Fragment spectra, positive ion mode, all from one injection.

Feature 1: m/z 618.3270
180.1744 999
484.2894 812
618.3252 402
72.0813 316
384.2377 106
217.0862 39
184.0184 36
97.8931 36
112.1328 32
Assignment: Formula candidates: C33H48NO10+, score 0.54. Assuming C33H48NO10+: peaks explained: 484.2894 C25H42NO8+, 384.2377 C20H34NO6+, 180.1744 C12H22N+. Retention time: 368 s.

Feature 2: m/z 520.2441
520.2452 999 C29H34N3O6+ precursor
144.1016 352 C7H14NO2+
335.2568 223
272.0625 139
184.0730 87 C9H12O4+•
88.0395 82 C3H6NO2+
271.0589 71 C13H9N3O4+•
104.1070 63 C5H14NO+
106.0500 36 C3H8NO3+
104.8812 33
385.6813 33
Assignment: Likely formula C29H33N3O6 ([M+H]+, ion C29H34N3O6+). Likely class: Harmala alkaloids. A better scan would help confirm this. Retention time: 365 s.

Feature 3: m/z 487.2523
221.1896 999 C15H25O+
125.1324 749 C9H17+
127.0388 237 C6H7O3+
85.0288 180 C4H5O2+
69.0704 135 C5H9+
203.1791 125 C15H23+
153.1271 117 C10H17O+
239.2000 102 C15H27O2+
109.0285 98 C6H5O2+
105.0184 91 C3H5O4+
159.0285 89 C6H7O5+
145.0492 87 C6H9O4+
119.0856 86 C9H11+
83.0860 81 C6H11+
231.0494 69 C9H11O7+
109.1013 69 C8H13+
57.0706 53 C4H9+
97.0287 53 C5H5O2+
69.0341 50 C4H5O+
111.1171 48 C8H15+
95.0859 47 C7H11+
135.1166 46 C10H15+
81.0704 45 C6H9+
123.1169 44 C9H15+
127.1119 40
81.0340 39
99.0443 36
149.1323 34
87.0080 32
205.1953 31
71.0496 30
147.0285 30
147.1166 30
157.1005 30
Assignment: Ion formula probably C24H39O10+. Retention time: 409 s.

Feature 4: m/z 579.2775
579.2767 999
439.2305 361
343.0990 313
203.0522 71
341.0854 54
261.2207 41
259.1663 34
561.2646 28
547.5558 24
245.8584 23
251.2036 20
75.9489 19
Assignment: Formula candidates: C28H44NaO11+, score 0.57. The first would be C28H44O11 as [M+Na]+. Assuming C28H44NaO11+: fragments: 561.2646 C28H42NaO10+, 439.2305 C21H36NaO8+, 343.0990 C13H20NaO9+, 261.2207 C18H29O+, 259.1663 C15H24NaO2+, 203.0522 C6H12NaO6+. Retention time: 404 s.

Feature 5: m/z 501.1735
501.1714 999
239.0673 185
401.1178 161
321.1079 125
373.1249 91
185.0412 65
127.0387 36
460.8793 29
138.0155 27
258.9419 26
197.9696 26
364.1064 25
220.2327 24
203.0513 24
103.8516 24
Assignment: Likely formula C24H30O10 ([M+Na]+, ion C24H30NaO10+). Retention time: 386 s.

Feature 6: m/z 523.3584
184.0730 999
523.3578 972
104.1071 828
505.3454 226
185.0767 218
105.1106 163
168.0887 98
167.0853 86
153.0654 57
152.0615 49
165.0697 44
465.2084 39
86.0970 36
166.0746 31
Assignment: Ion formula C26H53NO7P+; adduct and structure open. Likely class: Glycerophospholipids. What was isolated is the M+1 isotope of that ion. Retention time: 398 s.

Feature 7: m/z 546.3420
86.0968 999 C5H12N+
546.3424 399 C31H48NO7+ precursor
265.1790 209 C16H25O3+
135.0799 81 C9H11O+
173.0956 40 C12H13O+
132.1020 32
Assignment: Ion formula probably C31H48NO7+. Retention time: 406 s.

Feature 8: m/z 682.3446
566.2968 999
550.2994 141 C27H45NNaO9+ loss of C5H8O4
152.0563 105 C4H10NO5+
408.9448 53
196.0302 48
560.4012 47
241.1089 45
326.9409 44
639.6869 44
73.0182 36
63.9758 36
56.0564 33
Assignment: Ion formula probably C32H53NNaO13+. Another ion of the same compound would help confirm this. Retention time: 370 s.

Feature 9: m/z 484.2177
119.0491 999 C8H7O+
131.0855 793 C10H11+
201.1274 605 C14H17O+
137.0959 403 C9H13O+
183.1167 288 C14H15+
119.0857 280 C9H11+
155.0852 259 C12H11+
145.1010 211 C11H13+
117.0699 196 C9H9+
71.0497 163 C4H7O+
168.0932 162 C13H12+•
91.0546 145 C7H7+
157.1009 124 C12H13+
159.0799 123 C11H11O+
105.0704 120 C8H9+
95.0859 107 C7H11+
173.0958 102 C12H13O+
305.1388 100 C17H21O5+ loss of C6H13NO5
180.1739 97 C12H22N+
67.0549 93 C5H7+
147.0803 89 C10H11O+
147.0436 81 C9H7O2+
82.9059 81
153.0705 80 C12H9+
243.1385 79 C16H19O2+
100.1128 78
143.0864 74 C11H11+
93.0708 74 C7H9+
85.0287 73 C4H5O2+
142.0779 72
141.0697 71 C11H9+
95.0491 63 C6H7O+
302.3420 63
116.0536 59
72.0957 58
231.9736 57
Assignment: Likely formula C23H30O10 ([M+NH4]+, ion C23H34NO10+). A better scan would help confirm this. Retention time: 360 s.

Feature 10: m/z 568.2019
165.0696 999 C13H9+
166.0774 688 C13H10+•
181.1008 620 C14H13+
153.0695 357 C12H9+
199.1114 159 C14H15O+
129.0697 156 C10H9+
141.0695 147 C11H9+
171.0803 119 C12H11O+
152.0618 92
117.0698 85 C9H9+
143.0854 83 C11H11+
157.0647 82 C11H9O+
145.0647 81 C10H9O+
179.0854 77 C14H11+
171.1164 66 C13H15+
115.0542 57 C9H7+
91.0546 52 C7H7+
225.0900 50
184.0880 47
243.1006 44 C15H15O3+
155.0856 44 C12H11+
178.0773 42
128.0623 40
156.0924 40
197.0957 34
142.0771 33
Assignment: Likely formula C26H30O13 ([M+NH4]+, ion C26H34NO13+). Retention time: 364 s.

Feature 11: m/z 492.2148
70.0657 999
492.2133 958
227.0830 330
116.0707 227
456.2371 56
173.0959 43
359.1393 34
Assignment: Fragments with one fitting formula: 116.0707 C5H10NO2+, 70.0657 C4H8N+. Commonly read as 70.0657 (proline immonium), though other structures fit. Retention time: 357 s.

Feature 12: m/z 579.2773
579.2767 999 C28H44NaO11+ precursor
439.2295 423 C21H36NaO8+ loss of C7H8O3
561.2665 111 C28H42NaO10+ loss of H2O
421.2204 71
343.0988 31 C13H20NaO9+
145.0493 21 C6H9O4+
203.0521 19 C6H12NaO6+
277.1758 14
Assignment: Likely formula C28H44O11 ([M+Na]+, ion C28H44NaO11+). Likely class: Prenol lipids. Retention time: 364 s.

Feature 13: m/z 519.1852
271.0592 999 C15H11O5+
217.0855 161 C13H13O3+
299.0609 133 C9H15O11+
519.1876 125 C26H31O11+ precursor
141.0545 106 C7H9O3+
123.0444 94 C7H7O2+
189.0532 90
235.0967 79 C13H15O4+
357.1321 74 C20H21O6+ loss of C6H10O5
139.0394 72 C7H7O3+
71.0497 71 C4H7O+
393.9888 66
137.0603 63 C8H9O2+
158.8150 62
111.0803 60 C7H11O+
87.9897 58
311.9189 57
Assignment: Likely formula C26H30O11 ([M+H]+, ion C26H31O11+). A better scan would help confirm this. Retention time: 388 s.
Ranked candidates for C26H30O11 [M+H]+: 25% CC(C)=CCc1c(OC2OC(CO)C(O)C(O)C2O)cc2c(c1O)C(=O)C(c1ccc(O)cc1O)CO2; 75% something else

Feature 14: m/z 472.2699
86.0968 999 C5H12N+
472.2676 402 C27H38NO6+ precursor
191.1064 318 C12H15O2+
Assignment: Ion formula probably C27H38NO6+. A better scan would help confirm this. Retention time: 378 s.

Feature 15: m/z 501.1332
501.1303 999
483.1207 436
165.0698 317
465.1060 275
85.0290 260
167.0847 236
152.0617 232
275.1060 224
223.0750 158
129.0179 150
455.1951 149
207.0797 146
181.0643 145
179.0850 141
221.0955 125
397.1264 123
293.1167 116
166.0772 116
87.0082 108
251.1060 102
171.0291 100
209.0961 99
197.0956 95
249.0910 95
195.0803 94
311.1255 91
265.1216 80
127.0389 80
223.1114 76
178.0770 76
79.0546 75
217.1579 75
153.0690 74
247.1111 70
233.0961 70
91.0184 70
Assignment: Fragments with one fitting formula: 87.0082 C3H3O3+, 85.0290 C4H5O2+, 79.0546 C6H7+. Retention time: 352 s.

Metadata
Species: Chamaemelum nobile
Acquired on: Orbitrap Fusion
Study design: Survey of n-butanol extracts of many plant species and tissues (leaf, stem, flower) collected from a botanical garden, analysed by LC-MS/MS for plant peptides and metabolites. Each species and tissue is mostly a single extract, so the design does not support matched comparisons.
Material: flower
Setting: botanical garden, adult live plants
Dataset: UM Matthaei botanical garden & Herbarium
Keywords: Plant peptides
MassIVE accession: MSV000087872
